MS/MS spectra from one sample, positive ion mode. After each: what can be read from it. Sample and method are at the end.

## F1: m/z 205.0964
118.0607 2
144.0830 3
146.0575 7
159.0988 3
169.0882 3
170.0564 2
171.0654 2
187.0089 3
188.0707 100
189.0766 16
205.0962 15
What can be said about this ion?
Likely Tryptophan, NC(Cc1c[nH]c2ccccc12)C(=O)O (C11H12N2O2, [M+H]+). Class: Indoles and derivatives. This scan alone may not settle the call. Estimated probability 0.79. Eluted at 106 s.
Fragment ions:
m/z 188.0707 C11H10NO2+ (loss of NH3)
m/z 205.0962 C11H13N2O2+ precursor
Chance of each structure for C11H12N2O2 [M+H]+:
0.79 Tryptophan, NC(Cc1c[nH]c2ccccc12)C(=O)O
0.21 not listed

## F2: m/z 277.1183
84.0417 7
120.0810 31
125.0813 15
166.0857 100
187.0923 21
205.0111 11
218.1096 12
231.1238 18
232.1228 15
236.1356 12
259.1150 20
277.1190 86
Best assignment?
C14H17N2O4+; most likely C14H16N2O4 as [M+H]+. No structure assigned. Class: Carboxylic acids and derivatives. Estimated probability 0.77. Eluted at 166 s.
Fragment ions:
m/z 120.0810 C8H10N+
m/z 166.0857 C9H12NO2+
m/z 277.1190 C14H17N2O4+ precursor

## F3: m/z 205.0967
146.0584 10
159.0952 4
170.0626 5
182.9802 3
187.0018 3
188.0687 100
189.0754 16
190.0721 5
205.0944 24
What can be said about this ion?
The ion is C11H13N2O2+. This scan alone may not settle the call. Eluted at 104 s.

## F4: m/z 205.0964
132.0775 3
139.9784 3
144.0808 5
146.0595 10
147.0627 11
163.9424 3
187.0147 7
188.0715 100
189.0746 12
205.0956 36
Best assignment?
Likely Tryptophan, NC(Cc1c[nH]c2ccccc12)C(=O)O (C11H12N2O2, [M+H]+). This scan alone may not settle the call. Estimated probability 0.71. Eluted at 105 s.
Fragment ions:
m/z 144.0808 C10H10N+ (loss of CH3NO2)
m/z 146.0595 C9H8NO+ (loss of C2H5NO)
m/z 188.0715 C11H10NO2+ (loss of NH3)
m/z 205.0956 C11H13N2O2+ precursor
Chance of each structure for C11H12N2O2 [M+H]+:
0.71 Tryptophan, NC(Cc1c[nH]c2ccccc12)C(=O)O
0.29 not listed

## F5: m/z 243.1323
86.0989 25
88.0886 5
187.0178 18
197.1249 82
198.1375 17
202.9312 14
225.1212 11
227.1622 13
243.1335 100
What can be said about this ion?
The ion is C11H19N2O4+. This scan alone may not settle the call. Eluted at 147 s.

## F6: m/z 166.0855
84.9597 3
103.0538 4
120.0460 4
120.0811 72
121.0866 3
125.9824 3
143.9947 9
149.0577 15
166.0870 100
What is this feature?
Likely Phenylalanine, NC(Cc1ccccc1)C(=O)O (C9H11NO2, [M+H]+). Class: Carboxylic acids and derivatives. This scan alone may not settle the call. Estimated probability 0.87. Eluted at 49 s.
Fragment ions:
m/z 103.0538 C8H7+ (loss of CH5NO2)
m/z 120.0811 C8H10N+ phenylalanine immonium
m/z 166.0870 C9H12NO2+ precursor
Chance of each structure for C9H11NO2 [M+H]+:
0.87 Phenylalanine, NC(Cc1ccccc1)C(=O)O
0.13 not listed

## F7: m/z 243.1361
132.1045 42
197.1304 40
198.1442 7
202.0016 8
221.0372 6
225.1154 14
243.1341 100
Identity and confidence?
Best ion formula, uncertain: C14H20NaO2+. This scan alone may not settle the call. Eluted at 147 s.

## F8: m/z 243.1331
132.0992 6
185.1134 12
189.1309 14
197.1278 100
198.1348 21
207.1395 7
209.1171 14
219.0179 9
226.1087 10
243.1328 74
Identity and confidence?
C11H19N2O4+; most likely C11H18N2O4 as [M+H]+. No structure assigned. Class: Carboxylic acids and derivatives. Estimated probability 0.87. Eluted at 146 s.
Fragment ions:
m/z 197.1278 C10H17N2O2+ (loss of CH2O2)
m/z 226.1087 C11H16NO4+ (loss of NH3)
m/z 243.1328 C11H19N2O4+ precursor
Chance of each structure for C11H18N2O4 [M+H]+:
0.30 Pyroglutamylleucine, CC(C)CC(NC(=O)C1CCC(=O)N1)C(=O)O
0.12 PyroglutamylIsoleucine, CCC(C)C(NC(=O)C1CCC(=O)N1)C(=O)O
0.58 not listed

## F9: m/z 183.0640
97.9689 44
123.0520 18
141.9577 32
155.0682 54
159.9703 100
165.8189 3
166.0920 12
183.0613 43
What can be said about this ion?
Best ion formula, uncertain: C9H11O4+. This scan alone may not settle the call. Much of the strong signal is not assigned to this ion. Eluted at 167 s.

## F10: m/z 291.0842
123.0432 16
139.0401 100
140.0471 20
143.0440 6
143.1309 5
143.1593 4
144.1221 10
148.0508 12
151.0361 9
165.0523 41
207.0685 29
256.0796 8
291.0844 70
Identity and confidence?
The ion is C15H15O6+. This scan alone may not settle the call. Eluted at 138 s.

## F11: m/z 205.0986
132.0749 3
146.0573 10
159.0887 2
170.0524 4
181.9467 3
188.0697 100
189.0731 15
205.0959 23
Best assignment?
Best ion formula, uncertain: C11H13N2O2+. This scan alone may not settle the call. Estimated probability 0.73. Eluted at 104 s.
Fragment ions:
m/z 188.0697 C11H10NO2+ (loss of NH3)
m/z 205.0959 C11H13N2O2+ precursor
Chance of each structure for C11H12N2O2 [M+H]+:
0.09 2-(1H-indol-3-ylmethylamino)acetic acid, O=C(O)CNCc1c[nH]c2ccccc12
0.04 Tryptophan, NC(Cc1c[nH]c2ccccc12)C(=O)O
0.87 not listed

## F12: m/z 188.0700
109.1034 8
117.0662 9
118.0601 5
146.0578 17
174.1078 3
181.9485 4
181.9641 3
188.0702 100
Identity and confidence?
The ion is C11H10NO2+. Eluted at 106 s.

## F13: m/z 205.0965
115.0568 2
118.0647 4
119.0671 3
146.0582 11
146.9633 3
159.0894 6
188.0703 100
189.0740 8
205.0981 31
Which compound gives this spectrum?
Likely Tryptophan, NC(Cc1c[nH]c2ccccc12)C(=O)O (C11H12N2O2, [M+H]+). This scan alone may not settle the call. Estimated probability 0.71. Eluted at 107 s.
Fragment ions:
m/z 118.0647 C8H8N+ (piece *c1c[nH]c2ccccc12)
m/z 188.0703 C11H10NO2+ (loss of NH3)
m/z 205.0981 C11H13N2O2+ precursor
Chance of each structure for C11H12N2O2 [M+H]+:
0.71 Tryptophan, NC(Cc1c[nH]c2ccccc12)C(=O)O
0.29 not listed

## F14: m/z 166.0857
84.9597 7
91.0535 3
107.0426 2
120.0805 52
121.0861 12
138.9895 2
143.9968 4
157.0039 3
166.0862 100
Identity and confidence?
C9H12NO2+; most likely C9H11NO2 as [M+H]+. No structure assigned. This scan alone may not settle the call. Estimated probability 0.88. Eluted at 47 s.
Fragment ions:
m/z 91.0535 C7H7+ (loss of C2H5NO2)
m/z 120.0805 C8H10N+ (loss of CH2O2)
m/z 166.0862 C9H12NO2+ precursor
Chance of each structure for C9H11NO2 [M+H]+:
0.24 Phenylalanine, NC(Cc1ccccc1)C(=O)O
0.76 not listed

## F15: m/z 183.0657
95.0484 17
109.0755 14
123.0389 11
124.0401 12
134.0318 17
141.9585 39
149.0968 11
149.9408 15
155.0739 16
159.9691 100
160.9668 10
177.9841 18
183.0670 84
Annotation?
Fragments with one fitting formula: 124.0401 C6H6NO2+. Eluted at 166 s.

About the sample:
Sample origin: Homo sapiens
MS platform: maXis
Study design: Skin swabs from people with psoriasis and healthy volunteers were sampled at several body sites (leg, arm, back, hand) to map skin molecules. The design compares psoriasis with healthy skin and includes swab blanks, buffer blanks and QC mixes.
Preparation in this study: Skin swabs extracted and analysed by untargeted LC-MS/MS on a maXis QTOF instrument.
Clinical group: healthy
Material: skin swab
Study: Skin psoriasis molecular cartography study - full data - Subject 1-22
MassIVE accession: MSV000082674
